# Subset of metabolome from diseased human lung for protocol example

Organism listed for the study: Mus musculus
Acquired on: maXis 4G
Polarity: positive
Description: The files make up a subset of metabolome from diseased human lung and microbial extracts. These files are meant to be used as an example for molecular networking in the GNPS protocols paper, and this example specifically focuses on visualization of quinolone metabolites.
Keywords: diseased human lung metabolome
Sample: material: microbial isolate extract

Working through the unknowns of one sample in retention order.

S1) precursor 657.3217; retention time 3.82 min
strong (>30%): 657.3228 [precursor] 556.2725
medium (5-30%): 595.3222 [C29H44N6NaO6+ (loss of CH2O3)] 557.2797 596.3138 613.3005 459.2139 441.2099 639.3050 [C30H44N6NaO8+ (loss of H2O)] 169.1381 460.2201 654.3500
weak (<5%): 654.2932 558.2806 653.8214
Call: Best ion formula, uncertain: C30H46N6NaO9+. This ion alone may not settle the call.

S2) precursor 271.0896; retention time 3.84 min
strong (>30%): 209.0705 [C13H9N2O+ (loss of C2H6S)] 223.0863 [C14H11N2O+ (loss of CH4S)]
medium (5-30%): 271.0885 [precursor] 224.0941 195.0917 [C13H11N2+ (loss of C2H4OS)] 211.1452 210.0729 225.0958 248.1254 253.0573
weak (<5%): 211.0819 180.0699 212.1460
Call: Best ion formula, uncertain: C15H15N2OS+.

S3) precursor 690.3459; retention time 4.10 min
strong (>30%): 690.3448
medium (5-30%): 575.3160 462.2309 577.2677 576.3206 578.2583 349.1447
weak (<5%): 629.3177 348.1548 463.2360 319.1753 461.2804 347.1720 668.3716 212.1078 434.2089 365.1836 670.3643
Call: Best ion formula, uncertain: C30H49N7NaO10+.

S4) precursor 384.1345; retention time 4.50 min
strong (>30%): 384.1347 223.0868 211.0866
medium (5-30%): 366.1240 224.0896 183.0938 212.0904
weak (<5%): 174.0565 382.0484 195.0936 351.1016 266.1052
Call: Losses from the precursor: H2O to 366.1240. Ranked ion formulas (unconfirmed): C14H28NO7P2+, score 0.21; C19H24NNaO4P+, score 0.10.

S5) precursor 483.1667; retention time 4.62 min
strong (>30%): 223.0868 [C14H11N2O+] 451.1405 [C26H19N4O4+ (loss of CH4O)] 483.1662 [precursor] 264.0912
medium (5-30%): 249.0639 224.0869 241.0600 [C13H9N2O3+] 159.0553 [C9H7N2O+] 234.0727 452.1391 265.0864 [C17H13O3+]
Call: Best ion formula, uncertain: C27H23N4O5+.

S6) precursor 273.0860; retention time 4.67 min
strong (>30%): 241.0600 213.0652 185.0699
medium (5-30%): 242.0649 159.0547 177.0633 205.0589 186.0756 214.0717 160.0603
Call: Losses from the precursor: CH4O to 241.0600, C2H4O2 to 213.0652.

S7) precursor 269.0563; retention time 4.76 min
strong (>30%): 251.0446 179.0601 [C12H7N2+ (loss of C2H2O4)] 269.0572 [precursor]
medium (5-30%): 226.0388 252.0477 194.0466 223.0511 [C13H7N2O2+ (loss of CH2O2)] 129.0446 [C8H5N2+ (loss of C6H4O4)] 227.0408 170.0503 224.0511 195.0566 [C12H7N2O+ (loss of C2H2O3)] 198.0403 213.0526 [C13H9O3+ (loss of CN2O)]
weak (<5%): 180.0603
Call: [M+H]+ of C14H8N2O4; best candidate, uncertain: Phenazine-1,6-dicarboxylic acid, O=C(O)c1cccc2nc3c(C(=O)O)cccc3nc12.
Candidates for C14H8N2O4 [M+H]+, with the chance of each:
Phenazine-1,6-dicarboxylic acid, O=C(O)c1cccc2nc3c(C(=O)O)cccc3nc12, p=0.65
6-formyloxyphenazine-1-carboxylic acid, O=COc1cccc2nc3c(C(=O)O)cccc3nc12, p=0.03
something else, p=0.32

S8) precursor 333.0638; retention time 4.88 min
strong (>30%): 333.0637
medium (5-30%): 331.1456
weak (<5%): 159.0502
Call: Composition C12H14N4NaO4S+; not identified further. This ion alone may not settle the call.

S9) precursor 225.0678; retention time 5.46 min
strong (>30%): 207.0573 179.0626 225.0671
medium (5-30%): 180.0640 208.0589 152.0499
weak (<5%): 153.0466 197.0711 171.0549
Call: Best ion formula, uncertain: C13H9N2O2+. This ion alone may not settle the call.

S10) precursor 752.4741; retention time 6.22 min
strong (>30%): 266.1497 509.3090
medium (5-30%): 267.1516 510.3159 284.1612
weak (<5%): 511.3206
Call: Ranked ion formulas (unconfirmed): C37H71NO12P+, score 0.22.

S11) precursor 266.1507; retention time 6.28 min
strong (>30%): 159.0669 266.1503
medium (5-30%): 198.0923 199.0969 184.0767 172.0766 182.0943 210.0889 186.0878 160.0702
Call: Ranked ion formulas (unconfirmed): C13H20N3O3+, score 0.83. Top candidate: [M+H]+ of C13H19N3O3. Assuming C13H20N3O3+: main product ions: 210.0889 C9H12N3O3+, 186.0878 C7H12N3O3+, 184.0767 C12H10NO+, 172.0766 C11H10NO+.

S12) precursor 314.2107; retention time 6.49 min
strong (>30%): 314.2113 [precursor]
medium (5-30%): 172.0742 [C11H10NO+ (loss of C9H18O)] 296.1968 159.0686 186.0923 [C12H12NO+ (loss of C8H16O)] 216.1016 [C13H14NO2+ (loss of C7H14)] 155.1387 312.1940
weak (<5%): 160.0754 [C10H10NO+ (loss of C10H18O)]
Call: Best ion formula, uncertain: C20H28NO2+.

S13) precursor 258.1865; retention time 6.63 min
strong (>30%): 258.1867 [precursor]
medium (5-30%): 159.0686 172.0762 [C11H10NO+ (loss of C6H14)]
weak (<5%): 160.0715 173.0816 186.0913 [C12H12NO+ (loss of C5H12)] 256.1702 130.0643
Call: Composition C17H24NO+; not identified further. A better scan would help confirm this.

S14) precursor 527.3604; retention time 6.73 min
strong (>30%): 270.1854 [C18H24NO+] 258.1847 [C17H24NO+]
medium (5-30%): 268.1708 [C18H22NO+] 271.1870 259.1888 269.1758
weak (<5%): 159.0641 260.1653
Call: Best ion formula, uncertain: C35H47N2O2+.

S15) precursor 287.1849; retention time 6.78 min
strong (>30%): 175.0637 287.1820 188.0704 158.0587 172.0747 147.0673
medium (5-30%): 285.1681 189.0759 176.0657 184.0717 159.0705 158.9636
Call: Ion C18H24NO2+, likely [M+H]+ of C18H23NO2; structure open. What was isolated is the M+1 isotope of that ion.

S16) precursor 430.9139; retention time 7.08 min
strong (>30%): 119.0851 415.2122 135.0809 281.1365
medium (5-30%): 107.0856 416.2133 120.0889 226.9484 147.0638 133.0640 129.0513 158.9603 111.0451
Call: Low-mass fragments fit 111.0451 C6H7O2+, 107.0856 C8H11+.

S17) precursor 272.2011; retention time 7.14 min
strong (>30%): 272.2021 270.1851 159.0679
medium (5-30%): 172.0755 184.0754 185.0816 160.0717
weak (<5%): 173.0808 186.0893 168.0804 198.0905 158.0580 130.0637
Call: Ranked ion formulas (unconfirmed): C18H26NO+, score 0.90. Top candidate: [M+H]+ of C18H25NO. Assuming C18H26NO+: fragment formulas: 186.0893 C12H12NO+, 172.0755 C11H10NO+.

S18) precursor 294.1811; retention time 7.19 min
strong (>30%): 294.1814 [precursor]
medium (5-30%): 172.0751 [C11H10NO+ (loss of C7H15Na)] 159.0655
weak (<5%): 158.9668 173.0841
Call: [M+Na]+ of C18H25NO; best candidate, uncertain: 2-Nonylquinolin-4(1h)-One, CCCCCCCCCc1cc(=O)c2ccccc2[nH]1. Class: Quinolines and derivatives. This ion alone may not settle the call.

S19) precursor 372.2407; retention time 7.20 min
strong (>30%): 372.2415 [precursor]
medium (5-30%): 356.2141 [C24H26N3+ (loss of CH4)] 357.2148
weak (<5%): 358.2169 251.1539 [C17H19N2+ (loss of C8H11N)]
Call: Likely Gentian violet cation, CN(C)c1ccc(C(=C2C=CC(=[N+](C)C)C=C2)c2ccc(N(C)C)cc2)cc1 (C25H30N3, [M]+). Class: Benzene and substituted derivatives.
Candidates, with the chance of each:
Gentian violet cation, CN(C)c1ccc(C(=C2C=CC(=[N+](C)C)C=C2)c2ccc(N(C)C)cc2)cc1 as [M]+, p=0.87
methylrosaniline, CN(C)c1ccc(C(O)(c2ccc(N(C)C)cc2)c2ccc(N(C)C)cc2)cc1 as [M+H-H2O]+, p=0.04
something else, p=0.09

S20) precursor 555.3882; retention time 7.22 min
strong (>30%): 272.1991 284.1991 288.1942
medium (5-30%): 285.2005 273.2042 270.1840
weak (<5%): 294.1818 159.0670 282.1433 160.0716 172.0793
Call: No annotation.

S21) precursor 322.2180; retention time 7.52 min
strong (>30%): 322.2184 [precursor]
medium (5-30%): 159.0683 172.0750 [C11H10NO+ (loss of C11H18)] 173.0831
weak (<5%): 160.0716 198.0891 [C13H12NO+ (loss of C9H16)] 184.0737 [C12H10NO+ (loss of C10H18)] 186.0881 320.1990 212.1050 [C14H14NO+ (loss of C8H14)] 266.1499 158.0577 226.1194 199.0967 214.1220 [C14H16NO+ (loss of C8H12)] 185.0828 95.0852 [C7H11+] 196.0767 [C13H10NO+ (loss of C9H18)]
Call: Best ion formula, uncertain: C22H28NO+.
Candidates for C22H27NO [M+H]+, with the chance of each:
CCC=CCC=CCC=CCCCc1cc(=O)c2ccccc2[nH]1 (in silico), p=0.21
something else, p=0.79

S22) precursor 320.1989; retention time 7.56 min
strong (>30%): 320.1996 [precursor]
medium (5-30%): 172.0752 [C11H10NO+ (loss of C9H17Na)] 159.0663
weak (<5%): 198.0920 [C13H12NO+ (loss of C7H15Na)] 160.0720 254.1485 [C15H21NNaO+ (loss of C5H6)] 173.0815 174.0820 185.0787 183.0694 186.0900 199.0967 212.1011 226.1194 [C13H17NNaO+ (loss of C7H10)]
Call: [M+Na]+ of C20H27NO; a weak lead is CCCCCCCCC=CCc1cc(=O)c2ccccc2[nH]1 or something close to it. This ion alone may not settle the call.

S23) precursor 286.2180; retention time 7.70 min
strong (>30%): 286.2183 [precursor]
medium (5-30%): 175.0634 159.0685 172.0767 [C11H10NO+ (loss of C8H18)]
weak (<5%): 188.0695 160.0727 147.0681 173.0816 284.2009 176.0687 146.0594 [C9H8NO+ (loss of C10H20)] 189.0778 186.0912 [C12H12NO+ (loss of C7H16)] 158.0613 [C10H8NO+ (loss of C9H20)] 185.0799
Call: Composition C19H28NO+; not identified further. Class: Quinolines and derivatives.

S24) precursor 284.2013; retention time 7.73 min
strong (>30%): 159.0680 172.0757 [C11H10NO+ (loss of C8H16)] 284.2018 [precursor]
medium (5-30%): 175.0652 160.0721 173.0822 186.0900 [C12H12NO+ (loss of C7H14)] 184.0751 [C12H10NO+ (loss of C7H16)] 185.0849 188.0703 214.1208 [C14H16NO+ (loss of C5H10)] 186.0544 147.0680
weak (<5%): 282.1419 228.1440
Call: Ion C19H26NO+, likely [M+H]+ of C19H25NO; structure open. Class: Quinolines and derivatives.
Candidates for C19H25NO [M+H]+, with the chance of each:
CCCCCCCC=CCc1cc(=O)c2ccccc2[nH]1 (in silico), p=0.10
something else, p=0.90

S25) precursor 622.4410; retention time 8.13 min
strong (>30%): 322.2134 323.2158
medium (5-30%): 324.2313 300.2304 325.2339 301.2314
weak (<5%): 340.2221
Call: Ranked ion formulas (unconfirmed): C32H65NO8P+, score 0.19.
